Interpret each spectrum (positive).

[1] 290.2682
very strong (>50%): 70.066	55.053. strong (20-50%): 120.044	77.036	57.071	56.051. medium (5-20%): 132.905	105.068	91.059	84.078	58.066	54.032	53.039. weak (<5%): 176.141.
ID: [M+H]+ of C16H35NO3; a weak lead is 2-[decyl-[2-(2-hydroxyethoxy)ethyl]amino]ethanol, CCCCCCCCCCN(CCO)CCOCCO or something close to it. It comes off at 99 s.
Ranked candidates for C16H35NO3 [M+H]+: 2-[decyl-[2-(2-hydroxyethoxy)ethyl]amino]ethanol, CCCCCCCCCCN(CCO)CCOCCO: 0.43 | 2-[2-decoxyethyl(2-hydroxyethyl)amino]ethanol, CCCCCCCCCCOCCN(CCO)CCO: 0.30 | not listed: 0.27
Peaks: m/z 53.039 C4H5+ | m/z 54.032 C3H4N+ | m/z 55.053 C4H7+ | m/z 56.051 C3H6N+ | m/z 57.071 C4H9+ | m/z 58.066 C3H8N+ | m/z 70.066 C4H8N+ | m/z 105.068 C8H9+

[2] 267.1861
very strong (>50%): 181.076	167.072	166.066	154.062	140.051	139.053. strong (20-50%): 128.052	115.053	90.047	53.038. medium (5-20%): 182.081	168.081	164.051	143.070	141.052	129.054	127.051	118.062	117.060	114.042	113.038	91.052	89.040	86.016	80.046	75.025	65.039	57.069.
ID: Probably not a sample metabolite as such: calcium adduct ion, CaC14H29NO+. It comes off at 100 s.

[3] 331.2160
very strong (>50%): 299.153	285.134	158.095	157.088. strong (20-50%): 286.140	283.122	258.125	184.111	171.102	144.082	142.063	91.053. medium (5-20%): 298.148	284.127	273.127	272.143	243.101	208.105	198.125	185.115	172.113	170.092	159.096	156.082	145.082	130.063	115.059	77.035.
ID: Tentatively CN1C(=CC2=[N+](C)c3ccccc3C2(C)C)C(C)(C)c2ccccc21 (C23H27N2, [M]+). It comes off at 105 s.
Ranked candidates for C23H27N2 [M]+: CN1C(=CC2=[N+](C)c3ccccc3C2(C)C)C(C)(C)c2ccccc21: 0.58 | not listed: 0.42
Peaks: m/z 91.053 C7H7+ | m/z 130.063 C9H8N+ | m/z 142.063 C10H8N+ | m/z 144.082 C10H10N+ | m/z 156.082 C11H10N+ | m/z 158.095 C11H12N+ | m/z 172.113 C12H14N+ | m/z 184.111 C13H14N+ | m/z 198.125 C14H16N+ | m/z 258.125 C19H16N+ (C4H11N lost) | m/z 272.143 C20H18N+ (C3H9N lost)

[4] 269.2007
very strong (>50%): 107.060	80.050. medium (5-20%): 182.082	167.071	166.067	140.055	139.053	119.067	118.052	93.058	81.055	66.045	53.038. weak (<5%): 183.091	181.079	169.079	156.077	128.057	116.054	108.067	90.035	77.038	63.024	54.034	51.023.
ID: [M+H]+ of C18H24N2, probably 6PPD, CC(C)CC(C)Nc1ccc(Nc2ccccc2)cc1. Class: Organonitrogen compounds. It comes off at 107 s.
Ranked candidates for C18H24N2 [M+H]+: 6PPD, CC(C)CC(C)Nc1ccc(Nc2ccccc2)cc1: 0.88 | 4-N-hexan-2-yl-1-N-phenylbenzene-1,4-diamine, CCCCC(C)Nc1ccc(Nc2ccccc2)cc1: 0.04 | not listed: 0.08
Peaks: m/z 53.038 C4H5+ | m/z 54.034 C3H4N+ | m/z 63.024 C5H3+ | m/z 80.050 C5H6N+ | m/z 90.035 C6H4N+ | m/z 107.060 C6H7N2+ | m/z 139.053 C11H7+ | m/z 183.091 C12H11N2+ (C6H14 lost)

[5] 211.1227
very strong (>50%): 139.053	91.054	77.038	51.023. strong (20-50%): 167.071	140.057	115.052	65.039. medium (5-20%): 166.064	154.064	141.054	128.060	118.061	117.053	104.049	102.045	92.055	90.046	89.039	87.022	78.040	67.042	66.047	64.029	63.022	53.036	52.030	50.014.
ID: Likely formula C14H14N2 ([M+H]+, ion C14H15N2+). It comes off at 108 s.
Ranked candidates for C14H14N2 [M+H]+: N,N-diphenylaziridin-1-amine, c1ccc(N(c2ccccc2)N2CC2)cc1: 0.07 | 2-ethenyl-1,1-diphenylhydrazine, C=CNN(c1ccccc1)c1ccccc1: 0.05 | not listed: 0.88
Peaks: m/z 51.023 C4H3+ | m/z 63.022 C5H3+ | m/z 65.039 C5H5+ | m/z 77.038 C6H5+ | m/z 89.039 C7H5+ | m/z 91.054 C7H7+ | m/z 104.049 C7H6N+ | m/z 115.052 C9H7+ (C5H8N2 lost) | m/z 139.053 C11H7+ (C3H8N2 lost) | m/z 154.064 C11H8N+ (C3H7N lost) | m/z 166.064 C12H8N+ (C2H7N lost)

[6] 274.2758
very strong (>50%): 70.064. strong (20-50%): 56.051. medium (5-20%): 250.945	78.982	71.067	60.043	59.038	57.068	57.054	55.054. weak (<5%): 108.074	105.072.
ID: Likely formula C16H35NO2 ([M+H]+, ion C16H36NO2+). This scan alone may not settle the call. It comes off at 113 s.
Ranked candidates: Lauryldiethanolamine, CCCCCCCCCCCCN(CCO)CCO as [M+H]+: 0.26 | Ethyl myristate, CCCCCCCCCCCCCC(=O)OCC as [M+NH4]+: 0.05 | not listed: 0.69
Peaks: m/z 55.054 C4H7+ | m/z 60.043 C2H6NO+ | m/z 70.064 C4H8N+

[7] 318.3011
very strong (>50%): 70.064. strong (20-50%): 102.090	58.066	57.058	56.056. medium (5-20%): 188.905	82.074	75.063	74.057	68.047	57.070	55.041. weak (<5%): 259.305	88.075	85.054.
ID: Best ion formula, uncertain: C18H40NO3+. It comes off at 114 s.
Peaks: m/z 57.070 C4H9+ | m/z 58.066 C3H8N+ | m/z 70.064 C4H8N+ | m/z 88.075 C4H10NO+ | m/z 102.090 C5H12NO+

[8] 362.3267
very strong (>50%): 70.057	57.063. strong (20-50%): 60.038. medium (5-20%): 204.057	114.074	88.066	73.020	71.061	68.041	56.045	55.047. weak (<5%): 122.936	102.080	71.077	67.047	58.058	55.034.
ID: Ion formula C20H44NO4+; adduct and structure open. This scan alone may not settle the call. Some main peaks are unassigned, so the spectrum may be mixed. It comes off at 116 s.

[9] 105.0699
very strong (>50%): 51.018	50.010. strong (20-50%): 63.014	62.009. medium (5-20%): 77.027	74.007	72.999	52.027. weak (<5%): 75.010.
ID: Ion formula C8H9+; adduct and structure open. Some main peaks are unassigned, so the spectrum may be mixed. It comes off at 121 s.

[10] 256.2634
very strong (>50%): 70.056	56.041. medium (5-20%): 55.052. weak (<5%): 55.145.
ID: Best ion formula, uncertain: C16H34NO+. Some main peaks are unassigned, so the spectrum may be mixed. It comes off at 125 s.

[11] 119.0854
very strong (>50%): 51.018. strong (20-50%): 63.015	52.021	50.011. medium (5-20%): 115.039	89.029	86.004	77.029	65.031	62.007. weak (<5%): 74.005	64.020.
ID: Ion formula C9H11+; adduct and structure open. Some main peaks are unassigned, so the spectrum may be mixed. It comes off at 125 s.

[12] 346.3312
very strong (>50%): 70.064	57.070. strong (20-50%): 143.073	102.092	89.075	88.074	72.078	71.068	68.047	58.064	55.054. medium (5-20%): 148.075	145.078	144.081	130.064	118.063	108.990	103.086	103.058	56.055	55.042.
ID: [M+H]+ of C20H43NO3; a weak lead is 2-[2-(2-hydroxyethoxy)ethyl-tetradecylamino]ethanol, CCCCCCCCCCCCCCN(CCO)CCOCCO or something close to it. This scan alone may not settle the call. It comes off at 131 s.
Peaks: m/z 55.054 C4H7+ | m/z 57.070 C4H9+ | m/z 58.064 C3H8N+ | m/z 70.064 C4H8N+ | m/z 88.074 C4H10NO+ | m/z 102.092 C5H12NO+

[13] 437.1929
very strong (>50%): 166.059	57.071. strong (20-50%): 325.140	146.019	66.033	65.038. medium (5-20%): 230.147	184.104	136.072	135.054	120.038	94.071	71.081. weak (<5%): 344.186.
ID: Best ion formula, uncertain: C24H30NaO6+. This scan alone may not settle the call. It comes off at 133 s.
Ranked candidates for C24H30O6 [M+Na]+: Eplerenone, COC(=O)C1CC2=CC(=O)CCC2(C)C23OC2CC2(C)C(CCC24CCC(=O)O4)C13: 0.24 | not listed: 0.76
Peaks: m/z 57.071 C4H9+ | m/z 65.038 C5H5+

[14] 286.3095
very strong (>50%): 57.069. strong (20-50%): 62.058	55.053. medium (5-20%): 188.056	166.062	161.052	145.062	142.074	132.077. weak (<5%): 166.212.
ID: Best ion formula, uncertain: C18H40NO+. This scan alone may not settle the call. It comes off at 134 s.
Peaks: m/z 55.053 C4H7+ | m/z 57.069 C4H9+

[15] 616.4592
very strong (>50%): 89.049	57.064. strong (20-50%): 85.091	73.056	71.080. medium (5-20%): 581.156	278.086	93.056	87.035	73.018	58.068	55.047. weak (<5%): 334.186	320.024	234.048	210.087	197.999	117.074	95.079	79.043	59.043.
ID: Best ion formula, uncertain: C30H66NO11+. This scan alone may not settle the call. Some main peaks are unassigned, so the spectrum may be mixed. It comes off at 138 s.

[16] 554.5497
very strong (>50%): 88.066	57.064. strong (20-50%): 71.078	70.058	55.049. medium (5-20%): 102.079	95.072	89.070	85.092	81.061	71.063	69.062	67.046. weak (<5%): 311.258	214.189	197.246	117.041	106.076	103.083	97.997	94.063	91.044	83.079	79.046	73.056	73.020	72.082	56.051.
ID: Best ion formula, uncertain: C35H72NO3+. This scan alone may not settle the call. Some main peaks are unassigned, so the spectrum may be mixed. It comes off at 139 s.

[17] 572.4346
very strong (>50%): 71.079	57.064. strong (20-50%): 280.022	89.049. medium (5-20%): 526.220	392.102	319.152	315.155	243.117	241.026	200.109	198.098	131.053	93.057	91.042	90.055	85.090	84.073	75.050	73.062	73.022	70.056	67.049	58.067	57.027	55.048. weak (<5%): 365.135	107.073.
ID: Ion formula C28H62NO10+; adduct and structure open. This scan alone may not settle the call. Some main peaks are unassigned, so the spectrum may be mixed. It comes off at 139 s.

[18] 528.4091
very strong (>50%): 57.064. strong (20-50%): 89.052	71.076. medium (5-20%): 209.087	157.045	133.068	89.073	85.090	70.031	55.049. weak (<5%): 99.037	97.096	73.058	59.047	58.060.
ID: Best ion formula, uncertain: C26H58NO9+. This scan alone may not settle the call. Some main peaks are unassigned, so the spectrum may be mixed. It comes off at 139 s.

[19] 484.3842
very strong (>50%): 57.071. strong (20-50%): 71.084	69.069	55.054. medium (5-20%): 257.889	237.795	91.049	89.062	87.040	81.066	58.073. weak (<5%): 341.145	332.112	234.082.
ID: Likely formula C24H50O8 ([M+NH4]+, ion C24H54NO8+). This scan alone may not settle the call. It comes off at 139 s.
Ranked candidates for C24H50O8 [M+NH4]+: CCCCCCCCCCOCCOCCOCCOCCOCCOCCOCCO: 0.39 | not listed: 0.61
Peaks: m/z 55.054 C4H7+ | m/z 57.071 C4H9+ | m/z 69.069 C5H9+ | m/z 71.084 C5H11+

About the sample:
Organism or sample type: Antarctic bacteria
MS platform: Agilent QTOF
Preparation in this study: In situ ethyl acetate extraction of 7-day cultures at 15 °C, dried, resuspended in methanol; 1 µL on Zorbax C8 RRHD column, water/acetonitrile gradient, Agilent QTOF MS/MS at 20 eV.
Medium: ISP4
Study: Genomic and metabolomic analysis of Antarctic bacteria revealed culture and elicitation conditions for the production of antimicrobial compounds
Tags: Metabolome, Antarctic, Bacteria
Repository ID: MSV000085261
